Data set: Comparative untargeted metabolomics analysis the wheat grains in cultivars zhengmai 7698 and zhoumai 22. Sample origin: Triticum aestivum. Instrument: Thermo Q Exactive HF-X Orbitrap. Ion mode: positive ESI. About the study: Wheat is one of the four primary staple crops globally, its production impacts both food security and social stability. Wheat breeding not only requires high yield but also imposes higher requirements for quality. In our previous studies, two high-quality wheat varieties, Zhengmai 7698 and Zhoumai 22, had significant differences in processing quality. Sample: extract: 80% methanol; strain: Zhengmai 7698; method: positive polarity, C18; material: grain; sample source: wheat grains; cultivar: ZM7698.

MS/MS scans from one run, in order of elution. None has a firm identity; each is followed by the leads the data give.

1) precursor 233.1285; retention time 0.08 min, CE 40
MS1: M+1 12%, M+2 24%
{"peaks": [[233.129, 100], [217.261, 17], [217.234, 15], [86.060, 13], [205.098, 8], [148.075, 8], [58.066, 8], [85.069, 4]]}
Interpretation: The ion is C13H17N2O2+. This scan alone may not settle the call. Confidence 0.97.
Peak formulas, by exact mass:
- 233.129: C13H17N2O2+ precursor
- 205.098: C11H13N2O2+ (loss of C2H4)
- 148.075: C9H10NO+ (loss of C4H7NO)
- 86.060: C4H8NO+
- 58.066: C3H8N+

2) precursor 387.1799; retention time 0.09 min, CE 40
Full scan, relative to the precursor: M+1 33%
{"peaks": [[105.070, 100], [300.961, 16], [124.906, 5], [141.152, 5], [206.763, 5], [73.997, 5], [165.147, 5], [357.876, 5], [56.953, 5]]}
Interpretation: Tentative composition C22H27O6+. This scan alone may not settle the call. Confidence 0.72.
Peak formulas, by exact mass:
- 105.070: C8H9+
Possible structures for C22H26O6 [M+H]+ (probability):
- Cc1ccc(C2OC3COC(c4ccc(C)cc4)OC3C(C(O)CO)O2)cc1 (0.29)
- other (0.71)

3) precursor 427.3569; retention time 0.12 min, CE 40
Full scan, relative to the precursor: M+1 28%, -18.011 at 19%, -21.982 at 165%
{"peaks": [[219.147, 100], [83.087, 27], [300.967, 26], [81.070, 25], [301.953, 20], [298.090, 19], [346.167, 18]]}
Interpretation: By mass alone: 83.087 C6H11+, 81.070 C6H9+. Formula: undetermined. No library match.

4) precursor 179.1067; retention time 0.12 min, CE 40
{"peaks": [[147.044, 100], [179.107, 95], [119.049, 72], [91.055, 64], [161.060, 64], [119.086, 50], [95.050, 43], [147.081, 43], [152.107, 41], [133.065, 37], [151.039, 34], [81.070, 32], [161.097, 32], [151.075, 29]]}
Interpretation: The ion is C11H15O2+. Confidence 1.00. The spectrum may be mixed.
Peak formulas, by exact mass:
- 179.107: C11H15O2+ precursor
- 161.097: C11H13O+ (loss of H2O)
- 151.075: C9H11O2+ (loss of C2H4)
- 147.081: C10H11O+ (loss of CH4O)
- 133.065: C9H9O+ (loss of C2H6O)
- 119.086: C9H11+ (loss of C2H4O2)
- 119.049: C8H7O+ (loss of C3H8O)
- 95.050: C6H7O+ (loss of C5H8O)
- 91.055: C7H7+ (loss of C4H8O2)
- 81.070: C6H9+ (loss of C5H6O2)

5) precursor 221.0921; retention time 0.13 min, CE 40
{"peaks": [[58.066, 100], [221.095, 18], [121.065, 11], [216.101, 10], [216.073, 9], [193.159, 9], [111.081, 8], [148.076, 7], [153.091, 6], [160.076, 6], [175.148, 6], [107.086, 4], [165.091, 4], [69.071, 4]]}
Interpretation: Likely formula C11H12N2O3 ([M+H]+, ion C11H13N2O3+). Confidence 0.76. The spectrum may be mixed.
Peak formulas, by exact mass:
- 221.095: C11H13N2O3+ precursor
- 165.091: C10H13O2+ (loss of CN2O)
- 160.076: C10H10NO+ (loss of CH3NO2)
- 153.091: C9H13O2+ (loss of C2N2O)
- 148.076: C9H10NO+ (loss of C2H3NO2)
- 121.065: C8H9O+
- 111.081: C7H11O+
- 107.086: C8H11+
- 69.071: C5H9+
- 58.066: C3H8N+

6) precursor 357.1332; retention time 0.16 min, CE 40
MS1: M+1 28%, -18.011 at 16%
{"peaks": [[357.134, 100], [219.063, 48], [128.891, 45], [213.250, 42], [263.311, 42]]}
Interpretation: Tentative composition C20H21O6+. This scan alone may not settle the call.

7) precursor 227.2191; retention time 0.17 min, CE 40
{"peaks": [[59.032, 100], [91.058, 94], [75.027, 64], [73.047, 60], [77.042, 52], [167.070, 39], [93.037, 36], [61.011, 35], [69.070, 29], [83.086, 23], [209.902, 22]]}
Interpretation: Formula: undetermined. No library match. The spectrum may be mixed.

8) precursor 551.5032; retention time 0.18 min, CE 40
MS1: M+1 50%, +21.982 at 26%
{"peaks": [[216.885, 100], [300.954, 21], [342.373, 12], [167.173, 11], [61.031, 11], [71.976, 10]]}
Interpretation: Likely inorganic or metal-containing ion. Confidence 0.65.

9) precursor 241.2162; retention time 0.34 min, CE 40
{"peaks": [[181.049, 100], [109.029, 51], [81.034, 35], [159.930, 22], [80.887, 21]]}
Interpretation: Tentative composition C15H29O2+. Much of the strong signal is not assigned to this ion. The spectrum may be mixed.

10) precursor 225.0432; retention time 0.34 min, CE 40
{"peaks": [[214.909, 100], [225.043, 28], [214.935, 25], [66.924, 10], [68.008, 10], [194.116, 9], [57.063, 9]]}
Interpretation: Likely inorganic or metal-containing ion. Confidence 0.65. The spectrum may be mixed.

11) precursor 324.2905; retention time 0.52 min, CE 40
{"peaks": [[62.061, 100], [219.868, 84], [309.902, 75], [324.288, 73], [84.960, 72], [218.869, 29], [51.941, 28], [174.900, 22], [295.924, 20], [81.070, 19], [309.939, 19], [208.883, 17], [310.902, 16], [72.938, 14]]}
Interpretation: By mass alone: 81.070 C6H9+, 62.061 C2H8NO+. Formula: undetermined. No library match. The spectrum may be mixed.

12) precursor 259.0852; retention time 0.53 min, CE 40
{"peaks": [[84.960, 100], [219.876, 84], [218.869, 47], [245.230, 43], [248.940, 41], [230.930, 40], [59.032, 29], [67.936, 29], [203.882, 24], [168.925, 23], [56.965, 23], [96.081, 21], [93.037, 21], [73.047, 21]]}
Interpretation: By mass alone: 96.081 C6H10N+. Formula: undetermined. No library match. The spectrum may be mixed.

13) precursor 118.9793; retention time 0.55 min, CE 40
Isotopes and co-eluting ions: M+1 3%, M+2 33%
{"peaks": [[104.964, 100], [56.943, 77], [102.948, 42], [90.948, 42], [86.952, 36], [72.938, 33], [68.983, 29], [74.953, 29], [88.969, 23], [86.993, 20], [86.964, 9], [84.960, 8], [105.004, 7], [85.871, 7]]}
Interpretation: Likely inorganic or metal-containing ion. Confidence 0.80.

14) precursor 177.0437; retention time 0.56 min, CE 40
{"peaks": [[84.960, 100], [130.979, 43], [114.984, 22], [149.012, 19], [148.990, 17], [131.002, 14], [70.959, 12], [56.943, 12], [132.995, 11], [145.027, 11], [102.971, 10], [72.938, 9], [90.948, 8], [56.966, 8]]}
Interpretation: Likely calcium adduct ion: CaC6H12NONa+. Confidence 0.84. The spectrum may be mixed.

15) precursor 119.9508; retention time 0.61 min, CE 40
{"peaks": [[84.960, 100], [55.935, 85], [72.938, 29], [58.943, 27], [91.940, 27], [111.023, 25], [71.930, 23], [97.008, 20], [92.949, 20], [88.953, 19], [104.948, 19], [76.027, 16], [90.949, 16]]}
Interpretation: Likely inorganic or metal-containing ion. Confidence 0.80. The spectrum may be mixed.

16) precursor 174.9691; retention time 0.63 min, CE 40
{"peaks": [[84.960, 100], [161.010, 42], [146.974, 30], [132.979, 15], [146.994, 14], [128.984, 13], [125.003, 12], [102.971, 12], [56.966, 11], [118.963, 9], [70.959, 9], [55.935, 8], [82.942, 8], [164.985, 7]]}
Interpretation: Losses from the precursor: CO to 146.974. Formula: undetermined. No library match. The spectrum may be mixed.

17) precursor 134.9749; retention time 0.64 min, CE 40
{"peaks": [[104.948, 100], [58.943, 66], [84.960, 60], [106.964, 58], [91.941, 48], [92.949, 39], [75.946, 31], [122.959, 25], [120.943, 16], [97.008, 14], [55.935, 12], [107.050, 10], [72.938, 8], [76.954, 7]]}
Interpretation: Likely inorganic or metal-containing ion. Confidence 0.65. The spectrum may be mixed.

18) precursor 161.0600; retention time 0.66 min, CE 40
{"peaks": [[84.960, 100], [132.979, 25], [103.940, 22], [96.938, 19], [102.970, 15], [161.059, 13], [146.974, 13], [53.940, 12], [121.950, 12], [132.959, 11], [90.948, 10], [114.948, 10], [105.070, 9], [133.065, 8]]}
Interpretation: Tentative composition C10H9O2+. The call may need more than this one scan. Much of the strong signal is not assigned to this ion. The spectrum may be mixed.

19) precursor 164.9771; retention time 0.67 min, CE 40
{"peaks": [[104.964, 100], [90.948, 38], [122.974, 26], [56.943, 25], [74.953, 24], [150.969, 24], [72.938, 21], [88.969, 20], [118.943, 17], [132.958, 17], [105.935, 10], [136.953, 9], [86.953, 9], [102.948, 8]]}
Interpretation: Likely inorganic or metal-containing ion. Confidence 0.80. The spectrum may be mixed.

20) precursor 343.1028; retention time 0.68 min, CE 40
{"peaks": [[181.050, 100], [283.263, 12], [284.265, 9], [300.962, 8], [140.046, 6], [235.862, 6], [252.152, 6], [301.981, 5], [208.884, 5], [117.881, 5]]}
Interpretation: Likely formula C15H18O9 ([M+H]+, ion C15H19O9+). This scan alone may not settle the call. Confidence 0.88.
Peak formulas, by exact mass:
- 181.050: C9H9O4+

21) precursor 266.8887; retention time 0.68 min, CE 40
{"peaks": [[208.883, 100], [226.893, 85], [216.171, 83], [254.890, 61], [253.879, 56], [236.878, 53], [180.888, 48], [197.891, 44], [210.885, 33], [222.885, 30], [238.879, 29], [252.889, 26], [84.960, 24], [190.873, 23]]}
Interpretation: Likely inorganic or metal-containing ion. Confidence 0.80. The spectrum may be mixed.

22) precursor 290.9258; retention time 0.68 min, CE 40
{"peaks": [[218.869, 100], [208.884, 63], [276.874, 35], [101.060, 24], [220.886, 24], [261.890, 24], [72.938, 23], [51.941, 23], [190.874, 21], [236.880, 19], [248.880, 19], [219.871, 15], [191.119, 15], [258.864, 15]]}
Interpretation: Likely inorganic or metal-containing ion. Confidence 0.80. The spectrum may be mixed.

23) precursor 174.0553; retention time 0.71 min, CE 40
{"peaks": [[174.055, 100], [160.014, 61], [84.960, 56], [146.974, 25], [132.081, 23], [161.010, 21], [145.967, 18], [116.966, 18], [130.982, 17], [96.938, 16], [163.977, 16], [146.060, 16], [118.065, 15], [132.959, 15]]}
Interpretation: By mass alone: 118.065 C8H8N+. Formula: undetermined. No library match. The spectrum may be mixed.

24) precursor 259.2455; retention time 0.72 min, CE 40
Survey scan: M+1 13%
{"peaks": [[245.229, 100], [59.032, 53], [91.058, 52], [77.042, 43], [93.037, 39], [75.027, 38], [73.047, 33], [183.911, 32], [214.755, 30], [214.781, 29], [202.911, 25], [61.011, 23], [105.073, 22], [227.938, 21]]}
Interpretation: Formula: undetermined. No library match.

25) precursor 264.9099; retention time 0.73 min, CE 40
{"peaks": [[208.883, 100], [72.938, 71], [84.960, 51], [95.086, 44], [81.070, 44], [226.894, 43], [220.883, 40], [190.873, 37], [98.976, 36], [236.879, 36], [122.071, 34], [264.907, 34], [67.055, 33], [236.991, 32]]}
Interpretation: Losses from the precursor: C2H4 to 236.879. Formula: undetermined. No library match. The spectrum may be mixed.

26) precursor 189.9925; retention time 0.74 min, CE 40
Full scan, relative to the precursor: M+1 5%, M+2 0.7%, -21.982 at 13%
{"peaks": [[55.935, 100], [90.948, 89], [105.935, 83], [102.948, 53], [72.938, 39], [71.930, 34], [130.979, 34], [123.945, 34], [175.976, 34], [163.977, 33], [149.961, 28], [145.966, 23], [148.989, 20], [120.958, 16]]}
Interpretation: Likely inorganic or metal-containing ion. Confidence 0.80.

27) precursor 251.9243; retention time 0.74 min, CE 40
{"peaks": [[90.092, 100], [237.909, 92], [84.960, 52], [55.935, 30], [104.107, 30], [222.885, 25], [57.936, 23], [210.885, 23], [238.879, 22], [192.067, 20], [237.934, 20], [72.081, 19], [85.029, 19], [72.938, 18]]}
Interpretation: Likely inorganic or metal-containing ion. Confidence 0.80. The spectrum may be mixed.

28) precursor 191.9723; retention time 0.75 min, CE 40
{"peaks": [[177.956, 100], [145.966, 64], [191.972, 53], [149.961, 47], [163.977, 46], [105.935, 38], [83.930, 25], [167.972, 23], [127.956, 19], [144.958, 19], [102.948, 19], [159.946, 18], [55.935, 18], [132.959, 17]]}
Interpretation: Likely inorganic or metal-containing ion. Confidence 0.80. The spectrum may be mixed.

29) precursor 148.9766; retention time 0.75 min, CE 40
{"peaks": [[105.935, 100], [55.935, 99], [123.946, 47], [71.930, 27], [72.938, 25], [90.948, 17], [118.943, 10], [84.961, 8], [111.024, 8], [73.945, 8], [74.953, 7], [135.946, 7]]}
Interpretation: Likely inorganic or metal-containing ion. Confidence 0.80. The spectrum may be mixed.
